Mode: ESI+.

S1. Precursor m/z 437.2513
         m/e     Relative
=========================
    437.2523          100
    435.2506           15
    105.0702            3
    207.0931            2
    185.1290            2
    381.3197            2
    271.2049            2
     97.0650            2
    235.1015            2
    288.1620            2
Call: Tentative composition C22H38NaO7+. This ion alone may not settle the call. Observed at 330 s.

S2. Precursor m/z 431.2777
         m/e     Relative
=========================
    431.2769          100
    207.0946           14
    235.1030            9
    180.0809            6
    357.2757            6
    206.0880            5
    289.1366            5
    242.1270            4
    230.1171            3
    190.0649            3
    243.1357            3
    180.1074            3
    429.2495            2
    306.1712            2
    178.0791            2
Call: Composition C24H40NaO5+; not identified further. This ion alone may not settle the call. Observed at 311 s.

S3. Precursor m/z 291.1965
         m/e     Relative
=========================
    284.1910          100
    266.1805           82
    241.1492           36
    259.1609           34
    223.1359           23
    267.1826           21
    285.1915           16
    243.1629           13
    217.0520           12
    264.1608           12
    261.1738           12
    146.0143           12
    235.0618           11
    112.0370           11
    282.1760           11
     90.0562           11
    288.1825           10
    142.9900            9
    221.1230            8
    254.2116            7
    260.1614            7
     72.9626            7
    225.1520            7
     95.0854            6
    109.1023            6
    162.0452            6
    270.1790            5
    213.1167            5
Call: Precursor loses C5H8 to 223.1359. Low-mass fragments fit 109.1023 C8H13+, 95.0854 C7H11+, 90.0562 C3H8NO2+. Observed at 378 s.

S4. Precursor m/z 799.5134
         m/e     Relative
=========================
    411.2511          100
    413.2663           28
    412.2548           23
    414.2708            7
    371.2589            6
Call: Composition C48H72NaO8+; not identified further. This ion alone may not settle the call. Observed at 342 s.

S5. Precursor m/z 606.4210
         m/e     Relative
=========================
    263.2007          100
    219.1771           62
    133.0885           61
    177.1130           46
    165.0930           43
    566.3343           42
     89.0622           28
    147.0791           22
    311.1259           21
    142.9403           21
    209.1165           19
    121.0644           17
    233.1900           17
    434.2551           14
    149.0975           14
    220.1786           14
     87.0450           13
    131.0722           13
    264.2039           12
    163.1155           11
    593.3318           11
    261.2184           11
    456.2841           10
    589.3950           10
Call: Composition C31H60NO10+; not identified further. A better scan would help confirm this. Observed at 389 s.

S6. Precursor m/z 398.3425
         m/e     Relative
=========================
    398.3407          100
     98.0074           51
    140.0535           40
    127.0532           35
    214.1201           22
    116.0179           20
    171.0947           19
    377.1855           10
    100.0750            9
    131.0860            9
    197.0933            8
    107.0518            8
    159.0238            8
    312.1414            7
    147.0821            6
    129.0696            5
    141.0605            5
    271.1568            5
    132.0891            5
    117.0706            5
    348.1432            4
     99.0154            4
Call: Low-mass fragments fit 131.0860 C10H11+, 117.0706 C9H9+. Observed at 289 s.

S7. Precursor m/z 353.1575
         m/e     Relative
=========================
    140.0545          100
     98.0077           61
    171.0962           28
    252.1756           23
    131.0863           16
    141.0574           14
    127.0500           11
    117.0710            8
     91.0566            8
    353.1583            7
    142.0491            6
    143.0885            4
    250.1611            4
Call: Low-mass fragments fit 131.0863 C10H11+, 117.0710 C9H9+. Observed at 306 s.

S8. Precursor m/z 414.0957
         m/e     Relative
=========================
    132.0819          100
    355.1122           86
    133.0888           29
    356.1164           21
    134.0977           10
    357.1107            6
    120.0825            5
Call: Low-mass fragments fit 134.0977 C9H12N+, 132.0819 C9H10N+. Observed at 280 s.

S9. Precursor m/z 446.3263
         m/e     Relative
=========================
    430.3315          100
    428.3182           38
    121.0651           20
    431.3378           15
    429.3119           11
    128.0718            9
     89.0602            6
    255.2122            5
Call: Precursor loses H2O to 428.3182. Low-mass fragments fit 128.0718 C6H10NO2+, 89.0602 C4H9O2+. Observed at 263 s.

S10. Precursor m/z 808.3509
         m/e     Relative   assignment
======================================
    606.2729          100
    607.2762           42
    808.3504           22 C40H54N7O7S2+ (precursor)
    545.2571           16
    608.2761           13
    562.2800            9
    448.2562            9
     98.0077            8
    491.2639            8
    622.2650            7
    492.2705            6
    563.2837            6
    463.2742            5
     86.0979            5    C5H12N+
    546.2609            5
    721.2820            5
    203.0845            5
    449.2616            4
    507.2616            4
Call: C40H54N7O7S2+; most likely C40H53N7O7S2 as [M+H]+. No structure assigned. Likely class: Carboxylic acids and derivatives. (p = 0.84). Observed at 272 s.
Structure candidates for C40H53N7O7S2 [M+H]+, most likely first: CN(Cc1csc(C(C)(C)OO)n1)C(=O)NC(CCN1CCOCC1)C(=O)NC(CCC(Cc1ccccc1)NC(=O)OCc1cncs1)Cc1ccccc1 (in silico) 0.08; CN(Cc1csc(C(C)(O)CO)n1)C(=O)NC(CCN1CCOCC1)C(=O)NC(CCC(Cc1ccccc1)NC(=O)OCc1cncs1)Cc1ccccc1 (in silico) 0.07; not listed 0.85

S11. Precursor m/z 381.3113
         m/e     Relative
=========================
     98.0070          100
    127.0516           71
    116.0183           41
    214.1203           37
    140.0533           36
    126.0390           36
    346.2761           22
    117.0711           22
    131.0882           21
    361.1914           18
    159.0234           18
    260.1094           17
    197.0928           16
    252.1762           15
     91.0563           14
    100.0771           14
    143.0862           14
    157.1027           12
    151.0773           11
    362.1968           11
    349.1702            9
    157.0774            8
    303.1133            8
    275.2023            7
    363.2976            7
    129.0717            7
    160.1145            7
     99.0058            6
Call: Precursor loses H2O + NH3 to 346.2761. Low-mass fragments fit 157.1027 C12H13+, 157.0774 C10H9N2+, 151.0773 C9H11O2+, 143.0862 C11H11+, 129.0717 C10H9+, 117.0711 C9H9+, 100.0771 C5H10NO+. Observed at 302 s.

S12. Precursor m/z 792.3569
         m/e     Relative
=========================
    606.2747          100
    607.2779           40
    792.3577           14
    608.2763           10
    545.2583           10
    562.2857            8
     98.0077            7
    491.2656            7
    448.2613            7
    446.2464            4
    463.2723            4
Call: [M+H]+ of C40H53N7O6S2; best candidate, uncertain: CN(Cc1csc(C(C)(C)O)n1)C(=O)NC(CCN1CCOCC1)C(=O)NC(CCC(Cc1ccccc1)NC(=O)OCc1cncs1)Cc1ccccc1. Likely class: Carboxylic acids and derivatives. (p = 0.60). Observed at 284 s.
Structure candidates for C40H53N7O6S2 [M+H]+, most likely first: CN(Cc1csc(C(C)(C)O)n1)C(=O)NC(CCN1CCOCC1)C(=O)NC(CCC(Cc1ccccc1)NC(=O)OCc1cncs1)Cc1ccccc1 0.60; CC(CO)c1nc(CN(C)C(=O)NC(CCN2CCOCC2)C(=O)NC(CCC(Cc2ccccc2)NC(=O)OCc2cncs2)Cc2ccccc2)cs1 (in silico) 0.04; not listed 0.36

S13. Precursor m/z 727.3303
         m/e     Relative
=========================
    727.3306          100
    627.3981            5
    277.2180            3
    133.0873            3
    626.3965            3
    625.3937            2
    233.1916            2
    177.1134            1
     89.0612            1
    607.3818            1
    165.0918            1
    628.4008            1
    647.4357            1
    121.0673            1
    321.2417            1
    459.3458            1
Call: Low-mass fragments fit 133.0873 C6H13O3+, 89.0612 C4H9O2+. Often a marker: 133.0873 (polyethylene glycol unit), 89.0612 (polyethylene glycol unit); isomers are possible. Observed at 374 s.

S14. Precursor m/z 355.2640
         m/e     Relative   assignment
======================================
    309.2580          100
    145.1023           75    C11H13+
    149.1335           33    C11H17+
    199.1494           30 C15H19+ loss of C9H16O2
    355.2616           24 C24H35O2+ (precursor)
    147.1176           22    C11H15+
    310.2611           20
    159.1182           20 C12H15+ loss of C12H20O2
    107.0866           20     C8H11+
    161.1335           18 C12H17+ loss of C12H18O2
    146.1055           15
    133.1021           15    C10H13+
    213.1642           14 C16H21+ loss of C8H14O2
     95.0873           13
    227.1810           12 C17H23+ loss of C7H12O2
    201.1640           12
    215.1808           12 C16H23+ loss of C8H12O2
    109.1030           11     C8H13+
    173.1348           10 C13H17+ loss of C11H18O2
    163.1502           10 C12H19+ loss of C12H16O2
    121.1015            9     C9H13+
    187.1476            9
    337.2510            9
    135.1174            9    C10H15+
    119.0866            8     C9H11+
    227.1429            8
    211.1496            7 C16H19+ loss of C8H16O2
    185.1338            7 C14H17+ loss of C10H18O2
Call: Composition C24H35O2+; not identified further. Likely class: Steroids and steroid derivatives. Possibly formed in the source. (p = 1.00). Observed at 338 s.

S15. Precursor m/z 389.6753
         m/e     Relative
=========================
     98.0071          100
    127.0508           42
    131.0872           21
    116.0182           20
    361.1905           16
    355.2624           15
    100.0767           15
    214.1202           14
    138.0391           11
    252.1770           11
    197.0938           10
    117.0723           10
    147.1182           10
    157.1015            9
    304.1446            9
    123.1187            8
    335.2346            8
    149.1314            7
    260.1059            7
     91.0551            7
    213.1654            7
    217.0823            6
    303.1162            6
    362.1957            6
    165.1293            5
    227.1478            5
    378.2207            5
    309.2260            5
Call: Low-mass fragments fit 165.1293 C11H17O+, 157.1015 C12H13+, 147.1182 C11H15+, 131.0872 C10H11+, 127.0508 C5H7N2O2+, 123.1187 C9H15+, 100.0767 C5H10NO+, 91.0551 C7H7+. Observed at 276 s.

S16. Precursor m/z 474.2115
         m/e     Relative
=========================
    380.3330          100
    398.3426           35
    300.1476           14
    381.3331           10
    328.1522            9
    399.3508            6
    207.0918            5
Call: Composition C24H29N5NaO4+; not identified further. This ion alone may not settle the call. Much of the strong signal is not assigned to this ion. Observed at 266 s.

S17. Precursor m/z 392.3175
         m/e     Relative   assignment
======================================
    357.2791          100
    374.3067           39 C24H40NO2+ loss of H2O
    147.1184           35    C11H15+
    135.1182           25    C10H15+
    358.2834           25
    247.1699           25 C16H23O2+ loss of C8H19NO
    149.1335           25    C11H17+
    109.1027           24     C8H13+
    133.1024           24    C10H13+
    175.1487           21    C13H19+
    161.1332           21    C12H17+
    107.0862           19     C8H11+
    201.1637           19
    215.1802           19 C16H23+ loss of C8H19NO3
     95.0863           19     C7H11+
    163.1490           18    C12H19+
    119.0870           16     C9H11+
    121.1014           15     C9H13+
    261.1859           14 C17H25O2+ loss of C7H17NO
    193.1244           13 C12H17O2+ loss of C12H25NO
    187.1486           13    C14H19+
    221.1561           13 C14H21O2+ loss of C10H21NO
    229.1958           12 C17H25+ loss of C7H17NO3
     81.0733           12
    211.1489           11 C16H19+ loss of C8H23NO3
    275.2019           11 C18H27O2+ loss of C6H15NO
    207.1382           11
    105.0710           10      C8H9+
Call: Composition C24H42NO3+; not identified further. Likely class: Steroids and steroid derivatives. (p = 1.00). Observed at 288 s.

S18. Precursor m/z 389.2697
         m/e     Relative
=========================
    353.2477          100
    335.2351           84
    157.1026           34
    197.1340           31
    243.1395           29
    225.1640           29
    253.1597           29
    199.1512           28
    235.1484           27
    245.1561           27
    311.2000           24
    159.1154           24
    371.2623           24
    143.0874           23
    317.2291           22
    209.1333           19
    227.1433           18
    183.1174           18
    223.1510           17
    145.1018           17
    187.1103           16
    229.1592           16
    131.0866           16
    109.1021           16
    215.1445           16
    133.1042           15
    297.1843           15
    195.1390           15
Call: Composition C24H37O4+; not identified further. A better scan would help confirm this. Observed at 292 s.

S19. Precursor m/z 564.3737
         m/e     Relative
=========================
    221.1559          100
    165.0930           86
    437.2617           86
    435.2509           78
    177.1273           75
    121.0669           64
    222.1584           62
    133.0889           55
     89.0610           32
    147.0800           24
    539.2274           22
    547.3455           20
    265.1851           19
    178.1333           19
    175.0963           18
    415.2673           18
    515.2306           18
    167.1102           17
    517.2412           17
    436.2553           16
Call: Composition C28H54NO10+; not identified further. A better scan would help confirm this. Observed at 335 s.

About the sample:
Organism or sample type: Homo sapiens
Instrument: maXis
Preparation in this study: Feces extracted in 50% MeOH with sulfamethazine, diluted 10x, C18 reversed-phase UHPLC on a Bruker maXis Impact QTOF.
This injection: treatment: with buffer; material: feces; method: C18 RP-UHPLC, Bruker maXis Impact; clinical group: HIV infection with opioid and methamphetamine addiction; extract: 50% methanol
Study: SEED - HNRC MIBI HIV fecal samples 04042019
